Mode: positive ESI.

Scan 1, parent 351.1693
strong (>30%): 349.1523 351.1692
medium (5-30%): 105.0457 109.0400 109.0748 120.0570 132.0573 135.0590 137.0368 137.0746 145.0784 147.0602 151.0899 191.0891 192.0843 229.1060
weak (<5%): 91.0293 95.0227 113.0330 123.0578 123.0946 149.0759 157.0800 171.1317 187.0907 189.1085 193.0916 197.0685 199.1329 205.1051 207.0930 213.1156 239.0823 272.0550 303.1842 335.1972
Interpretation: Ion formula probably C19H24N2NaO3+. This scan alone may not settle the call. Eluted at 194 s.

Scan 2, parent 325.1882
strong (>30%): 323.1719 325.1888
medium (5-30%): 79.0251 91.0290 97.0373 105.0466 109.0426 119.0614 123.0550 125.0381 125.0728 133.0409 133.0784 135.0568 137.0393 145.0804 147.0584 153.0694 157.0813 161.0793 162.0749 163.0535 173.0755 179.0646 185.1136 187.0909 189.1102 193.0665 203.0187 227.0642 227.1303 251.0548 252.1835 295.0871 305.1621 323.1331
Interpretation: Fragments with one fitting formula: 91.0290 C5H3N2+. Eluted at 196 s.

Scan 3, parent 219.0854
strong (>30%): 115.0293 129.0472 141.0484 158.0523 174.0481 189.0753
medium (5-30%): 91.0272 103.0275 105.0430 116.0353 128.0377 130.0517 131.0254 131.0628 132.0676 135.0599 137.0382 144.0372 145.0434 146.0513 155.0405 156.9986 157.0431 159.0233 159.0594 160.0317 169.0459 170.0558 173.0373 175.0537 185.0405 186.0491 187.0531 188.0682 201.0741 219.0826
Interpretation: Precursor loses H2O to 201.0741, CH2O to 189.0753. Eluted at 197 s.

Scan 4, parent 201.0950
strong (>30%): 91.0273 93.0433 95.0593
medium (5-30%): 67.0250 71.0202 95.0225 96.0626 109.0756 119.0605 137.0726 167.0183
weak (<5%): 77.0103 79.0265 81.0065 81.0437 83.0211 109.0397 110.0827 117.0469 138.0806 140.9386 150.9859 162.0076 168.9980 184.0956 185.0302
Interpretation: Not annotated. Eluted at 198 s.

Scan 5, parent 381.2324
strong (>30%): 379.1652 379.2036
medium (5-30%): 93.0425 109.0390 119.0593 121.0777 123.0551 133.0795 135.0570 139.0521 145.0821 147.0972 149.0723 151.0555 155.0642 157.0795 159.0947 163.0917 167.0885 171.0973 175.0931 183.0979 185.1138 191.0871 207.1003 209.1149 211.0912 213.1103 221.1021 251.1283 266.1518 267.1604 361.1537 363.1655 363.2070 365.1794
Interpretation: Fragments with one fitting formula: 109.0390 C5H5N2O+. Eluted at 204 s.

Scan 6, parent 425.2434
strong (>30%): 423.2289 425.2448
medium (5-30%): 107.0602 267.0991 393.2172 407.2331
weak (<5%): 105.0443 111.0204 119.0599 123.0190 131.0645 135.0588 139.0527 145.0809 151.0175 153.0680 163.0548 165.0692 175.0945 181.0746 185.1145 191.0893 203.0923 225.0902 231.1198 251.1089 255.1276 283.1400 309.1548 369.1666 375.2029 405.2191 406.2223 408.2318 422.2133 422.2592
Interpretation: Precursor loses H2O to 407.2331, CH4O to 393.2172. Fragments with one fitting formula: 107.0602 C6H7N2+. Eluted at 207 s.

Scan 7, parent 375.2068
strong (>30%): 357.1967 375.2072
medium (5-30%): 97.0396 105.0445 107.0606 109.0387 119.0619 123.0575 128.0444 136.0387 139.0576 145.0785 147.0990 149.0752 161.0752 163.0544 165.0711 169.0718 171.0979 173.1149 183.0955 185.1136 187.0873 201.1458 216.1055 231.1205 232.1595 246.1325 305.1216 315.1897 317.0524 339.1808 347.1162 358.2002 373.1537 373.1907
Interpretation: Precursor loses H2O to 357.1967. Fragments with one fitting formula: 107.0606 C6H7N2+, 105.0445 C6H5N2+, 97.0396 C4H5N2O+. Eluted at 208 s.

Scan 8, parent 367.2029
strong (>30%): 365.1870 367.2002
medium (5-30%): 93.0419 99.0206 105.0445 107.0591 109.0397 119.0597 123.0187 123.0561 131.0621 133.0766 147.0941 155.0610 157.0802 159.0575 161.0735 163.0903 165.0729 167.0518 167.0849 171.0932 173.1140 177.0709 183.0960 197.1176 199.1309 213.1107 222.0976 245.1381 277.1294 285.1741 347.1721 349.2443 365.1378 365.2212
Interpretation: Ion formula probably C22H27N2O3+. Eluted at 213 s.

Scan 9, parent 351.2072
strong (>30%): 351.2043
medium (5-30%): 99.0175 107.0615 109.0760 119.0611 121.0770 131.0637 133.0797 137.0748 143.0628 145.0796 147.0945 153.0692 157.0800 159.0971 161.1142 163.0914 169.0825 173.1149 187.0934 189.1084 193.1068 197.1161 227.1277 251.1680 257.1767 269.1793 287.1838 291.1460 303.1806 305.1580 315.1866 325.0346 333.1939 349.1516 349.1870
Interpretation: Precursor loses 2 H2O to 315.1866. Fragments with one fitting formula: 109.0760 C6H9N2+. Eluted at 214 s.

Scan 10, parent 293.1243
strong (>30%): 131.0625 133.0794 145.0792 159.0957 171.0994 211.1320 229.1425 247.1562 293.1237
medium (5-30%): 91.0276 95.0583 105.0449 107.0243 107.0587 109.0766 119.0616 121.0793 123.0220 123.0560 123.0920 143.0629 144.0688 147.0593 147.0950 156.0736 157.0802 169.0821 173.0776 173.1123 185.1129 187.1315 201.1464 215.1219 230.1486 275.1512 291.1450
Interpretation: Fragments with one fitting formula: 123.0920 C7H11N2+, 109.0766 C6H9N2+, 105.0449 C6H5N2+. Eluted at 216 s.

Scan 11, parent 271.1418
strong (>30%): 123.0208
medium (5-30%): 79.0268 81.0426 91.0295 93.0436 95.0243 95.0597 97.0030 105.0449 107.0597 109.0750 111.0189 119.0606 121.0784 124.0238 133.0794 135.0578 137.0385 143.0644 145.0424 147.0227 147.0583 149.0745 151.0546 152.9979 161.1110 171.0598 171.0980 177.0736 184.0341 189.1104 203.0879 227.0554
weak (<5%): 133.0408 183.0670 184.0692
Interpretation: Fragments with one fitting formula: 119.0606 C7H7N2+, 111.0189 C4H3N2O2+, 107.0597 C6H7N2+, 105.0449 C6H5N2+, 95.0597 C5H7N2+, 95.0243 C4H3N2O+, 91.0295 C5H3N2+. Eluted at 216 s.

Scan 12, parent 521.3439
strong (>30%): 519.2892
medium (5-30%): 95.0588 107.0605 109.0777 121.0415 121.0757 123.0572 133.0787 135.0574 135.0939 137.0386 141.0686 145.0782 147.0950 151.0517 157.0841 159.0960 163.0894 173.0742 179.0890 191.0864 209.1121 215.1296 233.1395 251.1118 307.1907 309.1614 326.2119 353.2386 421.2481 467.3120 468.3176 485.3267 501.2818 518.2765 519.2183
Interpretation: Precursor loses 3 H2O to 467.3120. Fragments with one fitting formula: 121.0757 C7H9N2+, 107.0605 C6H7N2+. Eluted at 219 s.

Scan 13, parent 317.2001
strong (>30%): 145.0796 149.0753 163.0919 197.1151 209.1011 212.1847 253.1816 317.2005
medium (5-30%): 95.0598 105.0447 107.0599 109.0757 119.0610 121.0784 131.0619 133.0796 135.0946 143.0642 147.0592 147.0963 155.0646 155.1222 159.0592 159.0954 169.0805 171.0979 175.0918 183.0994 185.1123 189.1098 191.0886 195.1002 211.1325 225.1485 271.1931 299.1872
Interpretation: Precursor loses CH2O2 to 271.1931. Fragments with one fitting formula: 109.0757 C6H9N2+, 107.0599 C6H7N2+, 105.0447 C6H5N2+, 95.0598 C5H7N2+. Eluted at 222 s.

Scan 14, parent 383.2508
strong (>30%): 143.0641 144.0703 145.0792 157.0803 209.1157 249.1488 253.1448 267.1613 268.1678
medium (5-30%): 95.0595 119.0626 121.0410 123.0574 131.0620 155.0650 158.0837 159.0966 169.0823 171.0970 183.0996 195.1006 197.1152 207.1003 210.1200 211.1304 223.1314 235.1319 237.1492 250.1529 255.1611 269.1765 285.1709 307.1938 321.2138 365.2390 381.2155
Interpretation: Precursor loses H2O to 365.2390. Fragments with one fitting formula: 95.0595 C5H7N2+. Eluted at 225 s.

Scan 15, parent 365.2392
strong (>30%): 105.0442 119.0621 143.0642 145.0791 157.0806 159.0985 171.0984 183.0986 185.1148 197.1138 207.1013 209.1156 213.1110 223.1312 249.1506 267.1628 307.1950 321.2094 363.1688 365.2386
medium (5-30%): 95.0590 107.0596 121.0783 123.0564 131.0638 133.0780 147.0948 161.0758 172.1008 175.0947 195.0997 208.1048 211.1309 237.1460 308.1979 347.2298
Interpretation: Fragments with one fitting formula: 107.0596 C6H7N2+, 105.0442 C6H5N2+. Eluted at 226 s.

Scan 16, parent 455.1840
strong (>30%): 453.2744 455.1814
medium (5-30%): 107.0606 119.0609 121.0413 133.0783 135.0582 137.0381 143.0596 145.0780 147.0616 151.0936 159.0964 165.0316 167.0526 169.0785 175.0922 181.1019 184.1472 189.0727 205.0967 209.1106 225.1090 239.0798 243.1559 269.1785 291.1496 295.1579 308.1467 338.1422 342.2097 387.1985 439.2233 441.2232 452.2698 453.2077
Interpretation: Fragments with one fitting formula: 143.0596 C9H7N2+, 107.0606 C6H7N2+. Eluted at 229 s.

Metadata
Species named by the depositors: Several mushrooms species
Acquired on: impact HD
Setting: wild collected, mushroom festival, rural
Material: mushroom fruiting body tissue
Extract: methanol
Title: Mount Pisgah Mushrooms 2019 Samples
Accession: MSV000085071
